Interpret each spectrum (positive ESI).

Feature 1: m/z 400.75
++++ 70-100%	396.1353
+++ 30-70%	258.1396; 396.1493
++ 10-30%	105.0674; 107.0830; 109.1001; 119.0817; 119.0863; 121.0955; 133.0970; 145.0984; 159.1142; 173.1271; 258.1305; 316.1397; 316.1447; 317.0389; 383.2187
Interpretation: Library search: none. No formula scored well. By mass alone: 119.0817 C4H11N2O2+. Eluted at 25.0 min.

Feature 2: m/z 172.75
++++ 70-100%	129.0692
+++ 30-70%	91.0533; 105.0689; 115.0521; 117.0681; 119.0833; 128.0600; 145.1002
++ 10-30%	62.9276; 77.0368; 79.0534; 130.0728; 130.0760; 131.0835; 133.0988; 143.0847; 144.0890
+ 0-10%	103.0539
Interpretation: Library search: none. No formula scored well. Eluted at 25.0 min.

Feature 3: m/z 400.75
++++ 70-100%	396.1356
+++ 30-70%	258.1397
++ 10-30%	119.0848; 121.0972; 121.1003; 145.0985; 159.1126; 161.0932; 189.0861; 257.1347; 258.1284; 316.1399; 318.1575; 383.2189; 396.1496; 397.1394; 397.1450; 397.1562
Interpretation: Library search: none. No formula scored well. By mass alone: 159.1126 C7H15N2O2+, 121.0972 C4H13N2O2+. Eluted at 25.0 min.

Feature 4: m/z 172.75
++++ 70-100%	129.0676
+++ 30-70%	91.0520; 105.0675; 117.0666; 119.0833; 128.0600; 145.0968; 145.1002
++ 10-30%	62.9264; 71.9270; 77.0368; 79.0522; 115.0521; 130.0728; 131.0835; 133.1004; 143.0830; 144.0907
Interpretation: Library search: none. No formula scored well. Eluted at 25.0 min.

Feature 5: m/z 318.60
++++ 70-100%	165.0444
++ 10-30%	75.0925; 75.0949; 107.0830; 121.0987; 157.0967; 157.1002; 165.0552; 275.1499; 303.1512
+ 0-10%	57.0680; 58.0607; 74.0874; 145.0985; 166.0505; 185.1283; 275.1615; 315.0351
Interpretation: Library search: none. No formula scored well. Eluted at 25.0 min.

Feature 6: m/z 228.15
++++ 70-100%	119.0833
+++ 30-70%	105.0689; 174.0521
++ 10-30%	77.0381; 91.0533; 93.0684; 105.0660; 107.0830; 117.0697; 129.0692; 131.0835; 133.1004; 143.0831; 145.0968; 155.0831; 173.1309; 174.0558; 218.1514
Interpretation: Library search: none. No formula scored well. By mass alone: 117.0697 C9H9+. Eluted at 25.0 min.

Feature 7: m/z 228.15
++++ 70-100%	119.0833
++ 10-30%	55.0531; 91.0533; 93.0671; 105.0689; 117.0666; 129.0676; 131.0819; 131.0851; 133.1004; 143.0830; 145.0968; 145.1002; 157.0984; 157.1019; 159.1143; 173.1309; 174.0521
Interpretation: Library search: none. No formula scored well. Eluted at 25.0 min.

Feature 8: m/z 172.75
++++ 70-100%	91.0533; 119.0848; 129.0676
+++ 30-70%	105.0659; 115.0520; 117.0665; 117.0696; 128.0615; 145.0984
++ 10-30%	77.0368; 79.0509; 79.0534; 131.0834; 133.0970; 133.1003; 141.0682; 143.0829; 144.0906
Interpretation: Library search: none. No formula scored well. Eluted at 25.0 min.

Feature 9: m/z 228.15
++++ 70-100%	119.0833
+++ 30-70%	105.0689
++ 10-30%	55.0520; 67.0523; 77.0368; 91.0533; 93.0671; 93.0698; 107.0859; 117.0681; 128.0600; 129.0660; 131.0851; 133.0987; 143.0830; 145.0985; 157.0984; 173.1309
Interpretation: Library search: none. No formula scored well. By mass alone: 107.0859 C8H11+, 93.0698 C7H9+. Eluted at 25.0 min.

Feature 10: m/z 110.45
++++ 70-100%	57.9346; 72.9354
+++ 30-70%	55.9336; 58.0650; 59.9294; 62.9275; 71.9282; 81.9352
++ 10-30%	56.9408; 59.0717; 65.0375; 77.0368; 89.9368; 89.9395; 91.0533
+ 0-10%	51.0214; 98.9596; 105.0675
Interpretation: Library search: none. No formula scored well. Eluted at 25.0 min.

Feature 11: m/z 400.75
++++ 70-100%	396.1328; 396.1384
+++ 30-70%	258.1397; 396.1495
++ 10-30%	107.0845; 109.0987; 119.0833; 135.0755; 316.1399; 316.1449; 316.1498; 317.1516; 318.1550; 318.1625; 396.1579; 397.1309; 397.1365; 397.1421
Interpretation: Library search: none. No formula scored well. Eluted at 25.0 min.

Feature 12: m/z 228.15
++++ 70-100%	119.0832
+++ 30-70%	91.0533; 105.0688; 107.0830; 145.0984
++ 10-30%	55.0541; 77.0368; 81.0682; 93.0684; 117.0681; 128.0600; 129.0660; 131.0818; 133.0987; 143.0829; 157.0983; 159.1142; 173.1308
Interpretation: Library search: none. No formula scored well. By mass alone: 55.0541 C4H7+. Eluted at 25.0 min.

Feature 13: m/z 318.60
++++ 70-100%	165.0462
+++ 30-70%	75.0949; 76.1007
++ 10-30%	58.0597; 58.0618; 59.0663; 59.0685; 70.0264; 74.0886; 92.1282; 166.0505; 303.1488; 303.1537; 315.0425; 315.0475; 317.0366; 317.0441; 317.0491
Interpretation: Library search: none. No formula scored well. Eluted at 25.0 min.

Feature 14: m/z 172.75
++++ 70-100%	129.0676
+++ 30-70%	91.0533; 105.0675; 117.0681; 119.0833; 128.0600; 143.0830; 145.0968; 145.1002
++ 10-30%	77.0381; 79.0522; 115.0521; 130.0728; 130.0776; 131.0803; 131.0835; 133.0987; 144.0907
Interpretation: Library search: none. No formula scored well. Eluted at 25.0 min.

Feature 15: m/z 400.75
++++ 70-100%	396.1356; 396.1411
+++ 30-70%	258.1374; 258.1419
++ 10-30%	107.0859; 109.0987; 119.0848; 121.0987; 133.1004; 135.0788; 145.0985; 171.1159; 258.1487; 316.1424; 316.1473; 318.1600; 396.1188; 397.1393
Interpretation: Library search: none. No formula scored well. By mass alone: 107.0859 C8H11+. Eluted at 25.0 min.

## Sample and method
Study organism: Water
Study design: Inter-laboratory trial for non-target analysis of passive sampler extracts from a drinking water treatment plant. Extracts from source river water and treated drinking water (2 or 4 day exposure), a procedural blank and internal standards were analysed by many laboratories with a pre-defined and an in-house LC-HRMS method.
Method: in-house method, reversed-phase LC-HRMS
Material: drinking water passive sampler extract
Accession: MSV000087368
